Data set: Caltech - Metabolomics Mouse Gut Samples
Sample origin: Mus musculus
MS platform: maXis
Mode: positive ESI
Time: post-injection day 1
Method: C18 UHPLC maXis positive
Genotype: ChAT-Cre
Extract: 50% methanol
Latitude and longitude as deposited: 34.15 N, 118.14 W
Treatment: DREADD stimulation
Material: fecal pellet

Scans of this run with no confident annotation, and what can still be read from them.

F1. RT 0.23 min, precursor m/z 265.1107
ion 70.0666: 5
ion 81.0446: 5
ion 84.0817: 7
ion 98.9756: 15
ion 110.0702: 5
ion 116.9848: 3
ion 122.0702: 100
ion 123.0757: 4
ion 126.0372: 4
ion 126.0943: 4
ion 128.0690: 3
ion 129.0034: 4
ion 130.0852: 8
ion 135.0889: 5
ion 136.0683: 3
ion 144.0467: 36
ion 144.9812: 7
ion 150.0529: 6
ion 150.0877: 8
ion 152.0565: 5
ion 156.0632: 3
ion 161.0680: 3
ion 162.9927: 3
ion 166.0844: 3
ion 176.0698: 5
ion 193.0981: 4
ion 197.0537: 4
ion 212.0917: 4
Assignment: Tentative composition C12H17N4OS+. Likely class: Diazines. Confidence 0.77.
Fragment ions: m/z 81.0446 C4H5N2+ | m/z 110.0702 C5H8N3+ | m/z 122.0702 C6H8N3+ | m/z 144.0467 C6H10NOS+

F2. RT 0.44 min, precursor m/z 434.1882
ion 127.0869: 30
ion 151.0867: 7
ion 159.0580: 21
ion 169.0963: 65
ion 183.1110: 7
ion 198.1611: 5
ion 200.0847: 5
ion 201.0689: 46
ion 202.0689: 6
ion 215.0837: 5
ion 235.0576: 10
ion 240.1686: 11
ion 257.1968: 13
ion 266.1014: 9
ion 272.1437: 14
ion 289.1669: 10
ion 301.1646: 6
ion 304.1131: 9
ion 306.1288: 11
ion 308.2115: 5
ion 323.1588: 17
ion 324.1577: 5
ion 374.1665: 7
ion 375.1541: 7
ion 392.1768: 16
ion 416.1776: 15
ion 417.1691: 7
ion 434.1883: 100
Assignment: Likely formula C17H31N5O4S2 ([M+H]+, ion C17H32N5O4S2+). Likely class: Carboxylic acids and derivatives. Confidence 0.84.
Fragment ions: m/z 127.0869 C6H11N2O+ | m/z 151.0867 C8H11N2O+ | m/z 159.0580 C6H11N2OS+ | m/z 169.0963 C8H13N2O2+ | m/z 183.1110 C7H13N5O+• | m/z 200.0847 C8H14N3OS+ | m/z 240.1686 C12H22N3O2+ | m/z 257.1968 C12H25N4O2+ | m/z 266.1014 C14H20NS2+ | m/z 289.1669 C12H25N4O2S+ | m/z 304.1131 C12H22N3O2S2+ | m/z 306.1288 C12H24N3O2S2+ | m/z 374.1665 C15H28N5O2S2+ | m/z 392.1768 C15H30N5O3S2+ | m/z 416.1776 C17H30N5O3S2+ | m/z 434.1883 C17H32N5O4S2+ (precursor)

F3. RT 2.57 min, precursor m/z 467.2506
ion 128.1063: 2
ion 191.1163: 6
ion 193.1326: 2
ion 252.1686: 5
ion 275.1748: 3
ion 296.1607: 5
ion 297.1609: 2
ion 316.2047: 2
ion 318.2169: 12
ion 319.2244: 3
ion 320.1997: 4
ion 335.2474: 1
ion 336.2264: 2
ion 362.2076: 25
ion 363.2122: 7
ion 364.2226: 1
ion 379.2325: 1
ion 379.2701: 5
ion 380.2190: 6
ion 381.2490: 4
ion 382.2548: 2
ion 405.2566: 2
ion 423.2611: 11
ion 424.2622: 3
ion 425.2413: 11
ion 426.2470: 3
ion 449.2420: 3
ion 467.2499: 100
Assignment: Tentative composition C22H35N4O7+. Confidence 0.58.
Chance of each structure for C22H34N4O7 [M+H]+: CC(=O)NC(CCCCN=c1ccn(CCCCC(NC(C)=O)C(=O)O)c(C)c1O)C(=O)O 0.23 | not listed 0.77
Fragment ions: m/z 128.1063 C7H14NO+ | m/z 191.1163 C11H15N2O+ | m/z 193.1326 C11H17N2O+ | m/z 252.1686 C13H22N3O2+ | m/z 275.1748 C16H23N2O2+ | m/z 318.2169 C18H28N3O2+ | m/z 320.1997 C20H24N4+• | m/z 336.2264 C18H30N3O3+ | m/z 364.2226 C19H30N3O4+ | m/z 379.2325 C19H31N4O4+ | m/z 379.2701 C20H35N4O3+ | m/z 381.2490 C19H33N4O4+ | m/z 467.2499 C22H35N4O7+ (precursor)

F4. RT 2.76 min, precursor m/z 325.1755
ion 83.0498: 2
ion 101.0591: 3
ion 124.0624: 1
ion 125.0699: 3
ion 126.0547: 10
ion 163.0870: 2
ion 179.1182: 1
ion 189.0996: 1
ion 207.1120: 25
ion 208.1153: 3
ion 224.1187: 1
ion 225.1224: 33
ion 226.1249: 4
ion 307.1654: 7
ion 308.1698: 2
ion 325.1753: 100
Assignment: Tentative composition C16H25N2O5+. The call may need more than this one scan. Confidence 0.64.
Fragment ions: m/z 101.0591 C5H9O2+ | m/z 125.0699 C6H9N2O+ | m/z 126.0547 C6H8NO2+ | m/z 179.1182 C10H15N2O+ | m/z 207.1120 C11H15N2O2+ | m/z 225.1224 C11H17N2O3+ | m/z 307.1654 C16H23N2O4+ | m/z 325.1753 C16H25N2O5+ (precursor)

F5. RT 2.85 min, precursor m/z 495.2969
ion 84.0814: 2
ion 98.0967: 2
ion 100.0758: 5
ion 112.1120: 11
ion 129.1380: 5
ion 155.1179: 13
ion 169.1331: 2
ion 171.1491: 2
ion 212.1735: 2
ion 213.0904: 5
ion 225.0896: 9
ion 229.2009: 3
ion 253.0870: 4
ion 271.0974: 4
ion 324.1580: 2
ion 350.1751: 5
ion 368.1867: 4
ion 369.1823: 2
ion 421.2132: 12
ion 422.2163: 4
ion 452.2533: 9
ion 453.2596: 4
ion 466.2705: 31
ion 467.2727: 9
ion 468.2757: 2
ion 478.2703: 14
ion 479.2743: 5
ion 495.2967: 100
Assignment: Likely formula C28H38N4O4 ([M+H]+, ion C28H39N4O4+). Likely class: Macrolactams. Confidence 0.77.
Chance of each structure for C28H38N4O4 [M+H]+: O=C1CC2NCCCNCCCCN(CCCN1)C(=O)CCc1ccc(O)c(c1)Oc1ccc2cc1 (in silico) 0.17 | not listed 0.83
Fragment ions: m/z 84.0814 C5H10N+ | m/z 98.0967 C6H12N+ | m/z 100.0758 C5H10NO+ | m/z 112.1120 C7H14N+ | m/z 129.1380 C7H17N2+ | m/z 155.1179 C8H15N2O+ | m/z 169.1331 C9H17N2O+ | m/z 171.1491 C9H19N2O+ | m/z 213.0904 C14H13O2+ | m/z 225.0896 C15H13O2+ | m/z 229.2009 C11H25N4O+ | m/z 253.0870 C19H11N+• | m/z 271.0974 C17H11N4+ | m/z 324.1580 C20H22NO3+ | m/z 350.1751 C22H24NO3+ | m/z 368.1867 C25H24N2O+• | m/z 369.1823 C26H25O2+ | m/z 452.2533 C26H34N3O4+ | m/z 466.2705 C27H36N3O4+ | m/z 478.2703 C28H36N3O4+ | m/z 495.2967 C28H39N4O4+ (precursor)

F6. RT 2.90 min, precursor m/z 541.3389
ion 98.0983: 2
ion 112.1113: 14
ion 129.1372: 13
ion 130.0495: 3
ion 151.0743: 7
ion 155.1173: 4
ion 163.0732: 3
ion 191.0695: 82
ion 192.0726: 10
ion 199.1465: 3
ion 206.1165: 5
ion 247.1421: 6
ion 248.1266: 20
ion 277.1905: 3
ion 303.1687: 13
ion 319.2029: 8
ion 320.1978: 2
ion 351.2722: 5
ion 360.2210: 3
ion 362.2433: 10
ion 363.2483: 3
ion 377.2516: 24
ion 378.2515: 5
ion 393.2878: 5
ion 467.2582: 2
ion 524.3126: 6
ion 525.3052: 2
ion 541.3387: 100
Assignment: Likely formula C30H44N4O5 ([M+H]+, ion C30H45N4O5+). Confidence 0.88.
Fragment ions: m/z 112.1113 C7H14N+ | m/z 129.1372 C7H17N2+ | m/z 151.0743 C9H11O2+ | m/z 155.1173 C8H15N2O+ | m/z 191.0695 C11H11O3+ | m/z 206.1165 C12H16NO2+ | m/z 247.1421 C14H19N2O2+ | m/z 248.1266 C14H18NO3+ | m/z 277.1905 C16H25N2O2+ | m/z 303.1687 C17H23N2O3+ | m/z 362.2433 C20H32N3O3+ | m/z 377.2516 C20H33N4O3+ | m/z 378.2515 C24H32N3O+ | m/z 393.2878 C26H37N2O+ | m/z 524.3126 C30H42N3O5+ | m/z 541.3387 C30H45N4O5+ (precursor)

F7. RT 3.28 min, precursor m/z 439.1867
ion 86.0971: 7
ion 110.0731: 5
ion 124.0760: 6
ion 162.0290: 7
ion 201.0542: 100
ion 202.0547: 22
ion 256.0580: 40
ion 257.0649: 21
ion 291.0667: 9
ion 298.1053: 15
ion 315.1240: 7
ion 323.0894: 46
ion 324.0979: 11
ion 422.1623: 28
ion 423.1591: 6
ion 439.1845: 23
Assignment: Likely formula C24H26N2O6 ([M+H]+, ion C24H27N2O6+). Confidence 0.84.
Fragment ions: m/z 86.0971 C5H12N+ | m/z 124.0760 C7H10NO+ | m/z 201.0542 C12H9O3+ | m/z 298.1053 C17H16NO4+ | m/z 323.0894 C19H15O5+ | m/z 324.0979 C19H16O5+• | m/z 439.1845 C24H27N2O6+ (precursor)

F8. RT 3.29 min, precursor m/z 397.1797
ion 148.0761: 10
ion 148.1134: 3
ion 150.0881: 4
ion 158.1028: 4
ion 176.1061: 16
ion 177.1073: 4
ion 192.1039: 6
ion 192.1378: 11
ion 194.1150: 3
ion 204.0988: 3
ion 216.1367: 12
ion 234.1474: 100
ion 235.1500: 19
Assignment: Tentative composition C19H29N2O5S+. Likely class: Carboxylic acids and derivatives. Confidence 0.81.
Fragment ions: m/z 176.1061 C11H14NO+ | m/z 192.1039 C8H18NO2S+ | m/z 192.1378 C12H18NO+ | m/z 216.1367 C14H18NO+ | m/z 234.1474 C14H20NO2+

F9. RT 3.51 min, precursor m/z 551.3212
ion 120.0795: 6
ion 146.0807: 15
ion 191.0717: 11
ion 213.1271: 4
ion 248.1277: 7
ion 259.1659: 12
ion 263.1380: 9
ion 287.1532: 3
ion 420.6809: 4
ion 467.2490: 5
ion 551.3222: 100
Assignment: Likely formula C31H42N4O5 ([M+H]+, ion C31H43N4O5+). A better scan would help confirm this. Confidence 0.76.
Chance of each structure for C31H42N4O5 [M+H]+: COc1ccc(C=CC(=O)N2CCCCN(C=O)CCCNC(c3ccccc3)CC(=O)NCCC2)cc1OC (in silico) 0.12 | not listed 0.88
Fragment ions: m/z 120.0795 C8H10N+ | m/z 146.0807 C6H12NO3+ | m/z 191.0717 C14H9N+• | m/z 213.1271 C15H17O+ | m/z 248.1277 C14H18NO3+ | m/z 259.1659 C15H21N3O+• | m/z 263.1380 C14H19N2O3+ | m/z 287.1532 C20H19N2+ | m/z 551.3222 C31H43N4O5+ (precursor)

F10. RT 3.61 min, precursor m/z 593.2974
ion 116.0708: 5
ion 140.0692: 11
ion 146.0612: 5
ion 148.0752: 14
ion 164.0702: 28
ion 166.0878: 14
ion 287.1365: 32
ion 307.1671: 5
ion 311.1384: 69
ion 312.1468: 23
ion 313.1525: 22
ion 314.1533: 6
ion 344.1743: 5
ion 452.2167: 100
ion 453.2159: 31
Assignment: Likely formula C32H40N4O7 ([M+H]+, ion C32H41N4O7+). Likely class: Tetrapyrroles and derivatives. Confidence 0.87.
Fragment ions: m/z 116.0708 C5H10NO2+ | m/z 140.0692 C7H10NO2+ | m/z 148.0752 C9H10NO+ | m/z 164.0702 C9H10NO2+ | m/z 287.1365 C16H19N2O3+ | m/z 307.1671 C21H23O2+ | m/z 311.1384 C18H19N2O3+ | m/z 312.1468 C21H18N3+ | m/z 313.1525 C18H21N2O3+ | m/z 344.1743 C22H22N3O+ | m/z 452.2167 C25H30N3O5+ | m/z 453.2159 C29H29N2O3+

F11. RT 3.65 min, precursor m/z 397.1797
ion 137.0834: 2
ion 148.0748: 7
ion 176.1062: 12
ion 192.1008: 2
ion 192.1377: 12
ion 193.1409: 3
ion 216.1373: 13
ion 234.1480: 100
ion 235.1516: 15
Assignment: Tentative composition C19H29N2O5S+. Confidence 0.56.
Fragment ions: m/z 148.0748 C9H10NO+ | m/z 176.1062 C11H14NO+ | m/z 192.1377 C12H18NO+ | m/z 216.1373 C14H18NO+ | m/z 234.1480 C14H20NO2+

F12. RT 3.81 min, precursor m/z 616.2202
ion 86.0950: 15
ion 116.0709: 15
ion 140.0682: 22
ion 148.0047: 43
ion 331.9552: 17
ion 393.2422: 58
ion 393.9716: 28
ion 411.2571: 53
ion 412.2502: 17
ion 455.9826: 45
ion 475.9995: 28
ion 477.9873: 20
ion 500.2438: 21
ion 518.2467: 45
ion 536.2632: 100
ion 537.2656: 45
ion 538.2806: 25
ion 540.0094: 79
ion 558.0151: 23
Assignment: Likely formula C26H43NO10S2 ([M+Na]+, ion C26H43NNaO10S2+). Likely class: Steroids and steroid derivatives. A better scan would help confirm this. Confidence 0.89.
Fragment ions: m/z 116.0709 C5H10NO2+ | m/z 140.0682 C5H11NNaO2+ | m/z 393.2422 C21H38NaO3S+ | m/z 412.2502 C22H38NO4S+ | m/z 536.2632 C26H43NNaO7S+

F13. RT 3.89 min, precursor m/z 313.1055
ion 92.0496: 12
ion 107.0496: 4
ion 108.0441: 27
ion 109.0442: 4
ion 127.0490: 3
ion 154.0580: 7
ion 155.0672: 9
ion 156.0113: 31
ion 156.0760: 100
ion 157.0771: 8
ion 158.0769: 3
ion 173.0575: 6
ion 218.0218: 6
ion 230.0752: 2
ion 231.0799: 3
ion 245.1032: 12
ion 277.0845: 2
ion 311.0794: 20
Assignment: Small ions: 156.0760 C6H10N3O2+, 108.0441 C6H6NO+, 92.0496 C6H6N+. No formula scored well. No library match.

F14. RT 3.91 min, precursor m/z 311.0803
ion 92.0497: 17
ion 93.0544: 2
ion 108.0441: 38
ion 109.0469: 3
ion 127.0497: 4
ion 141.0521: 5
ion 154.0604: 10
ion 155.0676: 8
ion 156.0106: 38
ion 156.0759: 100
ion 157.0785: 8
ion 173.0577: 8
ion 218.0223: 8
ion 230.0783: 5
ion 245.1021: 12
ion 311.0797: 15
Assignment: Likely Sulfadimethoxine, COc1cc(NS(=O)(=O)c2ccc(N)cc2)nc(OC)n1 (C12H14N4O4S, [M+H]+). Likely class: Benzene and substituted derivatives. Confidence 0.79.
Chance of each structure for C12H14N4O4S [M+H]+: Sulfadimethoxine, COc1cc(NS(=O)(=O)c2ccc(N)cc2)nc(OC)n1 0.79 | sulphamoprine, COc1cc(OC)nc(NS(=O)(=O)c2ccc(N)cc2)n1 0.09 | Sulfadoxine, COc1ncnc(NS(=O)(=O)c2ccc(N)cc2)c1OC 0.05 | not listed 0.07
Fragment ions: m/z 92.0497 C6H6N+ (piece *c1ccc(N)cc1) | m/z 108.0441 C6H6NO+ | m/z 154.0604 C6H8N3O2+ (piece *Nc1cc(OC)nc(OC)n1) | m/z 156.0106 C6H6NO2S+ (piece *S(=O)(=O)c1ccc(N)cc1) | m/z 156.0759 C6H10N3O2+ (piece *Nc1cc(OC)nc(OC)n1) | m/z 218.0223 C6H8N3O4S+ (piece *S(=O)(=O)Nc1cc(OC)nc(OC)n1) | m/z 245.1021 C12H13N4O2+ | m/z 311.0797 C12H15N4O4S+ (precursor)

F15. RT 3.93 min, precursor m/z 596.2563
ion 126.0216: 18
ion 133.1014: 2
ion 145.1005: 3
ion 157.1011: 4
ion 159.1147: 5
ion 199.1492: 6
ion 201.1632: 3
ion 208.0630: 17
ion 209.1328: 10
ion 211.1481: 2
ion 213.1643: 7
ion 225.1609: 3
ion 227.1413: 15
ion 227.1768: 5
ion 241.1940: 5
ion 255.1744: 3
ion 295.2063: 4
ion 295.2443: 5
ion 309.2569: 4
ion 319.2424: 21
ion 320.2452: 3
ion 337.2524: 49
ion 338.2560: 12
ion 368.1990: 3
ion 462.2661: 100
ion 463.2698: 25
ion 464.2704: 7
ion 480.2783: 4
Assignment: [M+H]+ of C26H45NO10S2; a weak lead is 3-Sulfocholyltaurine, CC(CCC(=O)NCCS(=O)(=O)O)C1CCC2C3C(O)CC4CC(OS(=O)(=O)O)CCC4(C)C3CC(O)C12C or something close to it. Likely class: Steroids and steroid derivatives. Confidence 0.53.
Chance of each structure for C26H45NO10S2 [M+H]+: 3-Sulfocholyltaurine, CC(CCC(=O)NCCS(=O)(=O)O)C1CCC2C3C(O)CC4CC(OS(=O)(=O)O)CCC4(C)C3CC(O)C12C 0.40 | CC(CCC(=O)NCCS(=O)(=O)O)C1CCC2C3C(OS(=O)(=O)O)CC4CC(O)CCC4(C)C3CC(O)C12C 0.13 | CC(CCC(=O)NCCS(=O)(=O)O)C1CCC2C3C(OS(=O)(=O)O)C(O)C4CC(O)CCC4(C)C3CCC12C 0.06 | not listed 0.41
Fragment ions: m/z 126.0216 C2H8NO3S+ | m/z 208.0630 C7H14NO4S+ | m/z 227.1413 C16H19O+ | m/z 241.1940 C18H25+ | m/z 295.2443 C19H35S+ | m/z 319.2424 C24H31+ | m/z 337.2524 C24H33O+ | m/z 462.2661 C22H40NO9+

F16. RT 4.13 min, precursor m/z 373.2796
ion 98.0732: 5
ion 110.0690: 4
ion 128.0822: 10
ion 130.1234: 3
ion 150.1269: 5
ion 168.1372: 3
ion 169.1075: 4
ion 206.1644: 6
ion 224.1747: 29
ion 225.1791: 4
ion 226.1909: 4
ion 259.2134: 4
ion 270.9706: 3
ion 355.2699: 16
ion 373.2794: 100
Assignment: Small ions: 169.1075 C7H13N4O+, 150.1269 C10H16N+. Ranked ion formulas (unconfirmed): C18H37N4O4+, score 0.21. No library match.

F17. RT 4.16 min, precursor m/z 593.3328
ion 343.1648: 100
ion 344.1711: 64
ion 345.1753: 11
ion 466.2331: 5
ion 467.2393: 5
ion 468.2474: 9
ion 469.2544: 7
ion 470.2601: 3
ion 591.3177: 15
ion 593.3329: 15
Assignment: Likely formula C33H44N4O6 ([M+H]+, ion C33H45N4O6+). Likely class: Tetrapyrroles and derivatives. Confidence 0.88.
Chance of each structure for C33H44N4O6 [M+H]+: CCC1=C(C)C(=O)NC1CC1=NC(=Cc2[nH]c(CC3NC(=O)C(CC)C3C)c(C)c2CCC(=O)O)C(CCC(=O)O)=C1C (in silico) 0.12 | CCC=C(C)C(Cc1[nH]c(C=C2N=C(CC3NC(=O)C(C)=C3CC)C(C)=C2CCC(=O)O)c(CCC(=O)O)c1C)NC=O 0.04 | not listed 0.84
Fragment ions: m/z 343.1648 C19H23N2O4+ | m/z 344.1711 C19H24N2O4+• | m/z 466.2331 C26H32N3O5+ | m/z 468.2474 C26H34N3O5+ | m/z 593.3329 C33H45N4O6+ (precursor)

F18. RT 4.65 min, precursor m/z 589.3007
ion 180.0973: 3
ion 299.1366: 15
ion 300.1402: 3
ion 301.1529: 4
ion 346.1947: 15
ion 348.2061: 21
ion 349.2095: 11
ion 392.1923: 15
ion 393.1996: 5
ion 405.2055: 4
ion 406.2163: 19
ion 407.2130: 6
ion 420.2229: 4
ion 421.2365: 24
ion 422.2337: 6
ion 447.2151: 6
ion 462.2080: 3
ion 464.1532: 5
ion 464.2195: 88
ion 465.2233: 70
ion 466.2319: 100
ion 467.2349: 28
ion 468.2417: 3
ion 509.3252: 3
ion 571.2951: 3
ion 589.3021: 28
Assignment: Likely formula C33H40N4O6 ([M+H]+, ion C33H41N4O6+). Likely class: Tetrapyrroles and derivatives. Confidence 0.87.
Chance of each structure for C33H40N4O6 [M+H]+: CC=C1C(=CC2=NC(=Cc3[nH]c(CC4NC(=O)C(CC)=C4C)c(C)c3CCC(=O)O)C(CCC(=O)O)=C2C)NC(=O)C1C (in silico) 0.13 | not listed 0.87
Fragment ions: m/z 299.1366 C17H19N2O3+ | m/z 301.1529 C17H21N2O3+ | m/z 346.1947 C15H28N3O6+ | m/z 348.2061 C22H26N3O+ | m/z 349.2095 C19H29N2O4+ | m/z 392.1923 C20H28N2O6+• | m/z 393.1996 C20H29N2O6+ | m/z 406.2163 C29H28NO+ | m/z 447.2151 C28H31O5+ | m/z 464.2195 C31H30NO3+ | m/z 466.2319 C26H32N3O5+ | m/z 589.3021 C33H41N4O6+ (precursor)

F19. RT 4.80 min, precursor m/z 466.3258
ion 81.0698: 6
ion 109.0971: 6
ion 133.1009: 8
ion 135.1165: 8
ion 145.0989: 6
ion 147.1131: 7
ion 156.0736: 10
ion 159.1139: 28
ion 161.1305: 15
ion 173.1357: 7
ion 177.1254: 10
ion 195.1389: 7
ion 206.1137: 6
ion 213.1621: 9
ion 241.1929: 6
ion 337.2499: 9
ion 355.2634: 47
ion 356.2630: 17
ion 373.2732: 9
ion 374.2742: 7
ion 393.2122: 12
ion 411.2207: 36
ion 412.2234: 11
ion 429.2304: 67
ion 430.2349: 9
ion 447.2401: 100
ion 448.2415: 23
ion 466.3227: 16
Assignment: Composition C25H44N3O5+; not identified further. A better scan would help confirm this. Some main peaks are unassigned, so the spectrum may be mixed.
